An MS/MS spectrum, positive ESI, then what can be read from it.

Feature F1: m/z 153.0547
> 30 % at m/z 153.0546 [precursor] / 93.0340 [C6H5O+ (C2H4O2 lost)].
10–30 % at m/z 125.0970 / 106.0658.
≤ 10 % at m/z 131.9004 / 125.0590 [C7H9O2+ (CO lost)].
Which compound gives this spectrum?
C8H9O3+; most likely C8H8O3 as [M+H]+. No structure assigned. Estimated probability 0.85. tR 2.6 min.
Structure candidates for C8H8O3 [M+H]+, most likely first: (5-methylidene-4-oxocyclopent-2-en-1-yl) acetate, C=C1C(=O)C=CC1OC(C)=O 0.14; 3-ethynyl-2,5-dimethoxyfuran, C#Cc1cc(OC)oc1OC 0.04; 3-Methoxy-2,5-toluquinone, COC1=CC(=O)C=C(C)C1=O 0.04; not listed 0.78

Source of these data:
Species: Homo sapiens
Acquired on: maXis
Preparation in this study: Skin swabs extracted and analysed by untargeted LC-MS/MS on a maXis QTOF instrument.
Material: skin swab
Clinical group: healthy
Data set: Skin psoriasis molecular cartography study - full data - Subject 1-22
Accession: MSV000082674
